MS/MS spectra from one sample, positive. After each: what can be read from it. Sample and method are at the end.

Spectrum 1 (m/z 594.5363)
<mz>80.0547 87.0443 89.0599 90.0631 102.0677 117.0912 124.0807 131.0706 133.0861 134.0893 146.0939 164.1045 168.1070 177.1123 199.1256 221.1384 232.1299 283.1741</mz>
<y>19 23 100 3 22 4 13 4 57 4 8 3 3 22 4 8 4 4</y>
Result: Low-mass fragments fit 89.0599 C4H9O2+, 87.0443 C4H7O2+. Formula: undetermined. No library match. It comes off at 7.4 min.

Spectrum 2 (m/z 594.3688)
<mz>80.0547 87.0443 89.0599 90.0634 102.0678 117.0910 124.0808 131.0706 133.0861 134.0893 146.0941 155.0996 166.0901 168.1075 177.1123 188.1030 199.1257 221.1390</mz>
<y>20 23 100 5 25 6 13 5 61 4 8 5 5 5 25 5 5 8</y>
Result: Best ion formula, uncertain: C25H56NO14+. (p = 0.51). It comes off at 7.4 min.
Annotated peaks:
- 87.0443 C4H7O2+
- 89.0599 C4H9O2+
- 117.0910 C6H13O2+
- 131.0706 C6H11O3+
- 133.0861 C6H13O3+
- 177.1123 C8H17O4+
- 221.1390 C10H21O5+
Chance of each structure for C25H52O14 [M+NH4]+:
- OCCOCCOCCOCCOCCOCCOCOCCOCCOCCOCCOCCOCCO (in silico) 0.11
- something else 0.89

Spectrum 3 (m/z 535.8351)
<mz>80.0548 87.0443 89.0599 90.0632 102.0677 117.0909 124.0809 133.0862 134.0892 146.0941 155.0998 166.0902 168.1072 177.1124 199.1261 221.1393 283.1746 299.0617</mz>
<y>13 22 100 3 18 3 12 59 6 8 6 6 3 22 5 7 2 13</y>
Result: Low-mass fragments fit 89.0599 C4H9O2+, 87.0443 C4H7O2+. Formula: undetermined. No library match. It comes off at 7.2 min.

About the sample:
Instrument: Q-Exactive
Method: Q-Exactive LC-MS/MS
Run type: blank
Title: DOM Scripps Pier - 02162016
Repository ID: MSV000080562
